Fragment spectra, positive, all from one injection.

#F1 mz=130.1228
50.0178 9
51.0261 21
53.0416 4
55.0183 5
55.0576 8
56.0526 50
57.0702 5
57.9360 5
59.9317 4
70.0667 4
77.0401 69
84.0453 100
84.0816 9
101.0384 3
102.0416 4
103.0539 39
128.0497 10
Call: Ion formula probably C7H16NO+. The call may need more than this one scan. Much of the strong signal is not assigned to this ion. It comes off at 33.8 min.

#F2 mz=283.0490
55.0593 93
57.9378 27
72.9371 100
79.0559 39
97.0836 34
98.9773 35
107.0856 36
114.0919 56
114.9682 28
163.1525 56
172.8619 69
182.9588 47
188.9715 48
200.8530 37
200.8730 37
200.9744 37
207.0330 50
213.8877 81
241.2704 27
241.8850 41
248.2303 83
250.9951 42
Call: By mass alone: 107.0856 C8H11+. No formula scored well. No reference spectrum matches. It comes off at 33.8 min.

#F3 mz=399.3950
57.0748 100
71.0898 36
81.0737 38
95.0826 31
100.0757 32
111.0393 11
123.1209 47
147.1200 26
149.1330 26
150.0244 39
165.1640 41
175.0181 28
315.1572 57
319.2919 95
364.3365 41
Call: By mass alone: 165.1640 C12H21+, 149.1330 C11H17+. No formula scored well. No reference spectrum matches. It comes off at 33.8 min.

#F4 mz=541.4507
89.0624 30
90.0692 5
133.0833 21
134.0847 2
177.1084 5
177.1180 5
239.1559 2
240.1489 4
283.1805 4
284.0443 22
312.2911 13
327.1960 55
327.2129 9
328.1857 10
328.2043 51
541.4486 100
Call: Ion formula C28H62NO8+; adduct and structure open. What was isolated is the M+1 isotope of that ion. It comes off at 33.9 min.

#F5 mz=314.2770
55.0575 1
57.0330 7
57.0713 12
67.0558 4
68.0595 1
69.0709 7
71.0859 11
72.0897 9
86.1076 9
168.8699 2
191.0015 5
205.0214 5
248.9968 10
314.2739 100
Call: By mass alone: 71.0859 C5H11+, 69.0709 C5H9+, 57.0330 C3H5O+. No formula scored well. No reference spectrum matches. It comes off at 34.0 min.

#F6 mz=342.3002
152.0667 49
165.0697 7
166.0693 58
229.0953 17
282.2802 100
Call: Ion formula C20H40NO3+; adduct and structure open. It comes off at 34.1 min.

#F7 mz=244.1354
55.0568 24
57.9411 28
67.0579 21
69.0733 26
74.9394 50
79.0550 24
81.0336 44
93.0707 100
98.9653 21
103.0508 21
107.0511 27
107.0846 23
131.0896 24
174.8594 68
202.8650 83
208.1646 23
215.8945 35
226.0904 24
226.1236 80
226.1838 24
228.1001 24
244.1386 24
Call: By mass alone: 93.0707 C7H9+, 79.0550 C6H7+. No formula scored well. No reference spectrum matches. It comes off at 34.2 min.

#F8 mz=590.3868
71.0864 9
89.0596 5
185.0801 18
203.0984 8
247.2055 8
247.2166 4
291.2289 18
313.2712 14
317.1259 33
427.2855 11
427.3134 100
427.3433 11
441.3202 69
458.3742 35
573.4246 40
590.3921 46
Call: By mass alone: 89.0596 C4H9O2+, 71.0864 C5H11+. No formula scored well. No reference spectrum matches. It comes off at 34.2 min.

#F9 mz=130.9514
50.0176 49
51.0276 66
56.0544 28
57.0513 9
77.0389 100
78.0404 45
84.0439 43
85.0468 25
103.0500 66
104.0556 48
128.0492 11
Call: No formula scored well. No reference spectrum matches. It comes off at 34.3 min.

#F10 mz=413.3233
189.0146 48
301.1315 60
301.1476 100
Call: Ion formula C22H46NaO5+; adduct and structure open. This ion alone may not settle the call. It comes off at 34.4 min.

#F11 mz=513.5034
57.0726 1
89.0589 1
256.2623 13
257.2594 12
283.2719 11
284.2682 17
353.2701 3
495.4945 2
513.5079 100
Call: Neutral losses: H2O to 495.4945. By mass alone: 89.0589 C4H9O2+. No formula scored well. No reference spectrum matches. It comes off at 34.4 min.

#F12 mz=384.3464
55.0583 6
57.0733 6
67.0569 4
69.0717 10
71.0883 5
81.0711 6 C6H9+
83.0871 12
95.0869 4
97.1020 9 C7H13+
107.0853 5 C8H11+
109.1004 5 C8H13+
121.0989 7
135.1142 9
142.1244 4
149.1303 8
163.1446 5
177.1618 6
233.2251 5
254.2439 4
303.3028 23 C22H39+ (CH7NO3 lost)
321.3114 36
338.3395 100 C22H44NO+ (CH2O2 lost)
Call: Likely formula C23H45NO3 ([M+H]+, ion C23H46NO3+). This scan alone may not settle the call. It comes off at 34.5 min.

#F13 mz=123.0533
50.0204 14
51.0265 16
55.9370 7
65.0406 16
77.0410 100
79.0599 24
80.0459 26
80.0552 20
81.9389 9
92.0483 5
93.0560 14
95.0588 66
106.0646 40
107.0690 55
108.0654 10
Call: Neutral losses: CO to 95.0588. No formula scored well. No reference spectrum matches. It comes off at 34.7 min.

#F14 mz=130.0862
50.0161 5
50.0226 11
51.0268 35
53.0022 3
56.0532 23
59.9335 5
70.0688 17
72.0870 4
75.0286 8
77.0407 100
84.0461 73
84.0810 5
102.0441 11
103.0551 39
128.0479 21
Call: Ion formula probably C6H12NO2+. The call may need more than this one scan. Much of the strong signal is not assigned to this ion. It comes off at 34.7 min.

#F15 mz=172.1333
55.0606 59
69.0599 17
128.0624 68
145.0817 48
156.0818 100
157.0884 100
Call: Ion formula probably C9H18NO2+. It comes off at 34.7 min.

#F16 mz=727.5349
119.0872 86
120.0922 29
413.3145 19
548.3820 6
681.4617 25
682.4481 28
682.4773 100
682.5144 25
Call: Neutral losses: CH3NO to 682.5144, C2H7N to 682.4773. No formula scored well. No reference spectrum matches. It comes off at 34.7 min.

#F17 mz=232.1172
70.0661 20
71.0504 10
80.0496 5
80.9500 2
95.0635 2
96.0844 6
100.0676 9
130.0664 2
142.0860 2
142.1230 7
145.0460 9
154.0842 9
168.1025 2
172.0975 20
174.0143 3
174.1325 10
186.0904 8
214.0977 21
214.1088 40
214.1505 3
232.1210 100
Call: Neutral losses: C2H4O2 to 172.0975. By mass alone: 80.0496 C5H6N+, 71.0504 C4H7O+, 70.0661 C4H8N+. No formula scored well. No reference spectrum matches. It comes off at 34.7 min.

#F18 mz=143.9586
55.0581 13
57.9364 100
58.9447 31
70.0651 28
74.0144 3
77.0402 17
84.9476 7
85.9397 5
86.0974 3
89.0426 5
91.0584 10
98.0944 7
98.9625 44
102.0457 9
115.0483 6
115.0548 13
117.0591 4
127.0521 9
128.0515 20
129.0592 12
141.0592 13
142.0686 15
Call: No formula scored well. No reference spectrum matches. It comes off at 34.8 min.

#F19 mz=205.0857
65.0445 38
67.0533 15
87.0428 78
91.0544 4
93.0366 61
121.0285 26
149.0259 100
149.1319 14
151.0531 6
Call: Ion formula C12H13O3+; adduct and structure open. This scan alone may not settle the call. Much of the strong signal is not assigned to this ion. It comes off at 34.8 min.

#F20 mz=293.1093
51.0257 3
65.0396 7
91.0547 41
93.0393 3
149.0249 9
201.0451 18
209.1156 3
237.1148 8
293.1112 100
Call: Ion formula C19H18OP+; adduct and structure open. It comes off at 34.8 min.

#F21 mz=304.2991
58.0664 8 C3H8N+
65.0400 8
91.0537 46 C7H7+
113.0629 3
212.2328 21
212.2446 10
304.3008 100 C21H38N+ precursor
Call: Ion formula probably C21H38N+. The call may need more than this one scan. It comes off at 34.8 min.
Structure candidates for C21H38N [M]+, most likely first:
- Benzododecinium, CCCCCCCCCCCC[N+](C)(C)Cc1ccccc1 (0.47)
- something else (0.53)

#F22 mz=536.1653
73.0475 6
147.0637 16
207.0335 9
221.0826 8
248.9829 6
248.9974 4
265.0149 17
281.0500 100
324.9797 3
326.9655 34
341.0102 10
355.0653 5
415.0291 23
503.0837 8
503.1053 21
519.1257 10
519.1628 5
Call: Likely siloxane background ion. It comes off at 34.8 min.

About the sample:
Source given for the study: vinegar
Acquired on: Agilent 5977B,  TripleTOF5600
Material: commercial vinegar
Study: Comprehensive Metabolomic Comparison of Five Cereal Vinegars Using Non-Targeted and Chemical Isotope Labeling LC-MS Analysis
